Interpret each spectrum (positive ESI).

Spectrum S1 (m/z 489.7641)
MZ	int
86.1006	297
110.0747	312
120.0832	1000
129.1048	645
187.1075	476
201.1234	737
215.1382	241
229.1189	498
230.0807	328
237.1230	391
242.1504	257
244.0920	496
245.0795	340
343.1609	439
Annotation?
Formula: undetermined. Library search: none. tR 3.3 min.

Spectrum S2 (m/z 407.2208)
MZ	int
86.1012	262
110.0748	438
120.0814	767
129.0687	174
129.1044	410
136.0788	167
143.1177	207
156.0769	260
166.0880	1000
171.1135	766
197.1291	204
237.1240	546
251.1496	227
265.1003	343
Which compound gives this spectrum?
Low-mass fragments fit 156.0769 C6H10N3O2+, 120.0814 C8H10N+. Possible markers: 120.0814 (phenylalanine immonium). Formula: undetermined. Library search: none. tR 3.3 min.

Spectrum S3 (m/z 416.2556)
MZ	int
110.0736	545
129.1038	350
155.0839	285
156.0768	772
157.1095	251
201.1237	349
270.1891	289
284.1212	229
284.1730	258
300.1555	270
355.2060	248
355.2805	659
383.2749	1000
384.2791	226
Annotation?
Low-mass fragments fit 156.0768 C6H10N3O2+. Formula: undetermined. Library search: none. tR 3.3 min.

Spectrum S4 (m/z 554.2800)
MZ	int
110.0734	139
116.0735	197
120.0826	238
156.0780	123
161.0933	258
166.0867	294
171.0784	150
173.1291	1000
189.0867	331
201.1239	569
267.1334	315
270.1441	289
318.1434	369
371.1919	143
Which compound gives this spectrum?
C25H40N5O9+; most likely C25H39N5O9 as [M+H]+. No structure assigned. Estimated probability 0.84. tR 3.4 min.
Peaks: 371.1919 = C16H27N4O6+; 318.1434 = C13H22N2O7+•; 270.1441 = C12H20N3O4+; 201.1239 = C9H17N2O3+; 189.0867 = C7H13N2O4+; 173.1291 = C8H17N2O2+; 166.0867 = C9H12NO2+; 161.0933 = C6H13N2O3+
Chance of each structure for C25H39N5O9 [M+H]+: CC(C)CC(NC(=O)C(N)CO)C(=O)NC(CO)C(=O)NC(C(=O)NC(Cc1ccccc1)C(=O)O)C(C)O (in silico) 0.07; CCC(C)C(NC(=O)C(N)CO)C(=O)NC(CO)C(=O)NC(C(=O)NC(Cc1ccccc1)C(=O)O)C(C)O (in silico) 0.04; not listed 0.89

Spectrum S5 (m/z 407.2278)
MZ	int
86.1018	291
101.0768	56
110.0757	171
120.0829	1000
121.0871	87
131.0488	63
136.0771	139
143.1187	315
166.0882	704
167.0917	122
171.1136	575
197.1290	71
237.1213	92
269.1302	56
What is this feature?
The ion is C20H31N4O5+. A better scan would help confirm this. Some main peaks are unassigned, so the spectrum may be mixed. tR 3.4 min.

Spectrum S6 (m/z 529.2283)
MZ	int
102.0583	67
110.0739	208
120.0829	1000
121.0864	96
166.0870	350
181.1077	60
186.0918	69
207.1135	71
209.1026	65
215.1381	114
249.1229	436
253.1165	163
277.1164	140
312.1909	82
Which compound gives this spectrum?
Best ion formula, uncertain: C26H33N4O8+. A better scan would help confirm this. tR 3.4 min.

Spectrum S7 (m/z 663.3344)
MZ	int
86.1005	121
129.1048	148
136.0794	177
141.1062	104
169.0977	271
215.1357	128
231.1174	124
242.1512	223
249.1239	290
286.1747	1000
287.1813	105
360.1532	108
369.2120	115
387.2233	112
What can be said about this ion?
C31H47N6O10+; most likely C31H46N6O10 as [M+H]+. No structure assigned. Class: Polypeptides. A better scan would help confirm this. Estimated probability 0.82. tR 3.4 min.
Peaks: 360.1532 = C13H22N5O7+; 287.1813 = C22H23+; 286.1747 = C11H22N6O3+•; 249.1239 = C13H17N2O3+; 242.1512 = C11H20N3O3+; 231.1174 = C18H15+; 169.0977 = C8H13N2O2+
Chance of each structure for C31H46N6O10 [M+H]+: CC(NC(=O)C1CCCN1C(=O)C(NC(=O)C(Cc1ccccc1)NC(=O)C(N)CCC(=O)O)C(C)O)C(=O)NC(C(=O)O)C(C)C (in silico) 0.15; not listed 0.85

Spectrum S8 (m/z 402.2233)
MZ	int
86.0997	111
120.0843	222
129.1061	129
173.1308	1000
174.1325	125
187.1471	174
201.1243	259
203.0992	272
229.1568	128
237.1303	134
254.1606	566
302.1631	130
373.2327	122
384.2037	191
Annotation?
Best ion formula, uncertain: C18H32N3O7+. A better scan would help confirm this. tR 3.4 min.

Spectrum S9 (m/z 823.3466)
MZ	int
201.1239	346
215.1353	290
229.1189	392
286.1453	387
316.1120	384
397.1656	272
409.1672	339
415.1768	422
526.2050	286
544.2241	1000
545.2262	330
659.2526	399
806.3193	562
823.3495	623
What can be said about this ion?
C35H51N8O15+; most likely C35H50N8O15 as [M+H]+. No structure assigned. A better scan would help confirm this. Estimated probability 0.71. tR 3.4 min.
Peaks: 823.3495 = precursor; 806.3193 = C35H48N7O15+ (NH3 lost); 659.2526 = C26H39N6O14+; 286.1453 = C17H20NO3+; 201.1239 = C9H17N2O3+
Chance of each structure for C35H50N8O15 [M+H]+: CC(C)CC(NC(=O)C(N)CC(=O)O)C(=O)NCC(=O)NC(CCC(=O)O)C(=O)NC(CCC(=O)O)C(=O)NC(CC(N)=O)C(=O)NC(Cc1ccccc1)C(=O)O 0.12; not listed 0.88

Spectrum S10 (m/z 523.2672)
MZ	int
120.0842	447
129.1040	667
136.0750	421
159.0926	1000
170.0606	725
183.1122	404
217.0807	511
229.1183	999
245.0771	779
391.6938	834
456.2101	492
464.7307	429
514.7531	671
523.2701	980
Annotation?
Formula: undetermined. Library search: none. tR 3.4 min.

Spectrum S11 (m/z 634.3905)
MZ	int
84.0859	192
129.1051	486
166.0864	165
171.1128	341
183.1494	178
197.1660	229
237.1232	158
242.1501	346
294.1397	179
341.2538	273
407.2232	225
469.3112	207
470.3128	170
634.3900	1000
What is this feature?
Formula: undetermined. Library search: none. tR 3.4 min.

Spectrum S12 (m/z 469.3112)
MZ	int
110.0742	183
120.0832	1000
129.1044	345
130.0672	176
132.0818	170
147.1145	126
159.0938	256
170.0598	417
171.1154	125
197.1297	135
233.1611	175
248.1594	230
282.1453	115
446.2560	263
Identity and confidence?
Low-mass fragments fit 132.0818 C9H10N+. Formula: undetermined. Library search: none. tR 3.5 min.

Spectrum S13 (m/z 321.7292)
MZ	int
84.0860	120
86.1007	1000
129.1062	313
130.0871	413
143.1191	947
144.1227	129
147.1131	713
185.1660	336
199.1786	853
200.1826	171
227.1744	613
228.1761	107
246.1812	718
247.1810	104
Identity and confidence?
Formula: undetermined. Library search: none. tR 3.5 min.

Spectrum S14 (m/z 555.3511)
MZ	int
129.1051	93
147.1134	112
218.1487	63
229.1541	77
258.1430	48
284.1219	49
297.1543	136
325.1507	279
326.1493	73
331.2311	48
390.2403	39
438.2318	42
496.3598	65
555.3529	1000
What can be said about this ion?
Low-mass fragments fit 147.1134 C6H15N2O2+. Formula: undetermined. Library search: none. tR 3.5 min.

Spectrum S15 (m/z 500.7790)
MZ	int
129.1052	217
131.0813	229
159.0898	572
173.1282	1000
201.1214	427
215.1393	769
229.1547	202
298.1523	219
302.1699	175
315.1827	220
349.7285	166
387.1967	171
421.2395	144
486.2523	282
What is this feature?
Low-mass fragments fit 131.0813 C5H11N2O2+. Formula: undetermined. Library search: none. tR 3.5 min.

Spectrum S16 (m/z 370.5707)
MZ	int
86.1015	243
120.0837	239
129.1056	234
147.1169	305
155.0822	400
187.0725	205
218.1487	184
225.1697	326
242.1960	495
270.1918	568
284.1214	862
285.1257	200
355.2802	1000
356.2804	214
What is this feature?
Low-mass fragments fit 147.1169 C11H15+. Formula: undetermined. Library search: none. tR 3.5 min.

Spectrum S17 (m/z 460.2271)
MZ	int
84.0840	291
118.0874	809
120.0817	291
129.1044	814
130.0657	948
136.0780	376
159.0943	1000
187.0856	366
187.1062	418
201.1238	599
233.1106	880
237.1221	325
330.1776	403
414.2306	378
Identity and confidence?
Low-mass fragments fit 130.0657 C9H8N+, 120.0817 C8H10N+, 118.0874 C5H12NO2+. Possible markers: 130.0657 (indole methylene), 120.0817 (phenylalanine immonium). Formula: undetermined. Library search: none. tR 3.5 min.

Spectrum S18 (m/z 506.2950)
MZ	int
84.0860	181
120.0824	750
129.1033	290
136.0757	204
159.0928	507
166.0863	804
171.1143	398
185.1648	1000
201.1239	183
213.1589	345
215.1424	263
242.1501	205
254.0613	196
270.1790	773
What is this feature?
C25H40N5O6+; most likely C25H39N5O6 as [M+H]+. No structure assigned. Estimated probability 0.83. tR 3.6 min.
Peaks: 270.1790 = C8H24N5O5+; 242.1501 = C11H20N3O3+; 201.1239 = C9H17N2O3+; 185.1648 = C10H21N2O+; 166.0863 = C9H12NO2+; 159.0928 = C10H11N2+; 136.0757 = C8H10NO+; 129.1033 = C6H13N2O+

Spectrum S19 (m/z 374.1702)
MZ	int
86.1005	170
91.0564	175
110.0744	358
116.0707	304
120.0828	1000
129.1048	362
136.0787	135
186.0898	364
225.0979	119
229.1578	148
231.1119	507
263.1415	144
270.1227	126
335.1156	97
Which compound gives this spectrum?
Best ion formula, uncertain: C19H24N3O5+. A better scan would help confirm this. Some main peaks are unassigned, so the spectrum may be mixed. tR 3.6 min.

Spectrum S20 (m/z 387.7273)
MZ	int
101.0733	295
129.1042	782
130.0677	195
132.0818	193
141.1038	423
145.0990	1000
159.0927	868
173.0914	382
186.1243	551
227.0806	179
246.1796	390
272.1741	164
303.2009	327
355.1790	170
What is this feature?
Low-mass fragments fit 132.0818 C9H10N+. Formula: undetermined. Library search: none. tR 3.6 min.

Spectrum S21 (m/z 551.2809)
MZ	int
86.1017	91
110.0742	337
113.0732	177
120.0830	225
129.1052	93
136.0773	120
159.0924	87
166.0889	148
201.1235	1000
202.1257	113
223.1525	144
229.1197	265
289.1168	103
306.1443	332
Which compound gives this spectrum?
C25H39N6O8+; most likely C25H38N6O8 as [M+H]+. No structure assigned. Estimated probability 0.78. tR 3.6 min.
Peaks: 223.1525 = C6H19N6O3+; 201.1235 = C9H17N2O3+; 159.0924 = C10H11N2+

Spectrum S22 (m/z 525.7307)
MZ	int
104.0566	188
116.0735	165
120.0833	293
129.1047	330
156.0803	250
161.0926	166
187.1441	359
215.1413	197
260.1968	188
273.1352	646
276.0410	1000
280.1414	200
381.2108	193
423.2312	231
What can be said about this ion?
Low-mass fragments fit 161.0926 C6H13N2O3+, 156.0803 C11H10N+. Formula: undetermined. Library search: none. tR 3.7 min.

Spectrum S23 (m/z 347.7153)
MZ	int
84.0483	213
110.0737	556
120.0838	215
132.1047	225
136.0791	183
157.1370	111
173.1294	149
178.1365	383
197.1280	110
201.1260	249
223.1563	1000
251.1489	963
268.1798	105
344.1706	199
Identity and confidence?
Formula: undetermined. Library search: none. tR 3.7 min.

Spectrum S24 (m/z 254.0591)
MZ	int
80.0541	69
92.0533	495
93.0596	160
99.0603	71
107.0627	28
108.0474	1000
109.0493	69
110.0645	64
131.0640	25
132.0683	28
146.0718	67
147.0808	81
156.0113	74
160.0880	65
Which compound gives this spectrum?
The ion is C10H12N3O3S+. tR 3.7 min.

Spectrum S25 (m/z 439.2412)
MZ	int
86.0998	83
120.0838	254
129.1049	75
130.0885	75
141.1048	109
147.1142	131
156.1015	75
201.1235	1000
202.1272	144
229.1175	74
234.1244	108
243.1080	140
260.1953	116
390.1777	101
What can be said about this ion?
Best ion formula, uncertain: C22H35N2O7+. A better scan would help confirm this. Estimated probability 0.75. tR 3.7 min.
Peaks: 234.1244 = C14H18O3+•; 229.1175 = C10H17N2O4+; 201.1235 = C9H17N2O3+; 156.1015 = C8H14NO2+

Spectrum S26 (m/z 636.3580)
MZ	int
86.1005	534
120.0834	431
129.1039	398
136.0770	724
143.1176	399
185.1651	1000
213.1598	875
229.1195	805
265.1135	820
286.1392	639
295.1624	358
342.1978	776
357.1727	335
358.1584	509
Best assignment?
Best ion formula, uncertain: C31H50N5O9+. Estimated probability 0.78. tR 3.8 min.
Peaks: 358.1584 = C10H24N5O9+; 295.1624 = C10H23N4O6+; 286.1392 = C12H20N3O5+; 265.1135 = C8H17N4O6+; 229.1195 = C10H17N2O4+; 213.1598 = C11H21N2O2+; 185.1651 = C10H21N2O+; 143.1176 = C7H15N2O+
Chance of each structure for C31H49N5O9 [M+H]+: CC(C)CC(N)C(=O)NC(C(=O)NC(CCC(=O)O)C(=O)NC(Cc1ccc(O)cc1)C(=O)NC(CC(C)C)C(=O)O)C(C)C (in silico) 0.09; CCC(C)C(NC(=O)C(CCC(=O)O)NC(=O)C(N)C(C)C)C(=O)NC(CC(C)C)C(=O)NC(Cc1ccc(O)cc1)C(=O)O 0.04; CCC(C)C(NC(=O)C(Cc1ccc(O)cc1)NC(=O)C(N)CC(=O)O)C(=O)NC(C(=O)NC(CC(C)C)C(=O)O)C(C)CC 0.04; not listed 0.83

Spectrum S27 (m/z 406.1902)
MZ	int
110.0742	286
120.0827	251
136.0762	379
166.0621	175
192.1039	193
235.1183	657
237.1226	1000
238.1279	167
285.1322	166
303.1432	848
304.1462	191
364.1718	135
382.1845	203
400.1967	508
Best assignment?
Low-mass fragments fit 136.0762 C8H10NO+. Possible markers: 136.0762 (tyrosine immonium). Formula: undetermined. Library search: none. tR 3.8 min.

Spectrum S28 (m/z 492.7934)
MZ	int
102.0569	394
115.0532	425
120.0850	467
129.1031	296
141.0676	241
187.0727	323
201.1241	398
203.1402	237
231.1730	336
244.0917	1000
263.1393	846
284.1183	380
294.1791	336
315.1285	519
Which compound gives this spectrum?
Low-mass fragments fit 129.1031 C6H13N2O+. Formula: undetermined. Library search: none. tR 3.9 min.

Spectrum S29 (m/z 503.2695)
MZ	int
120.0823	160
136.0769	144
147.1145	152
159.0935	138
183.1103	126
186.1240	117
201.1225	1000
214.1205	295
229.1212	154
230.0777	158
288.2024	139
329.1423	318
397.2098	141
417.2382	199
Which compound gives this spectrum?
Low-mass fragments fit 136.0769 C8H10NO+. Formula: undetermined. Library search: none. tR 3.9 min.

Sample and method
Species: Homo sapiens
Acquired on: maXis
Clinical group: cystic fibrosis
Material: sputum
Extract: ethyl acetate and methanol
Method: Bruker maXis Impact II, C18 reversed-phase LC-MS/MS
Data set: Longitudinal CF Sputum Samples
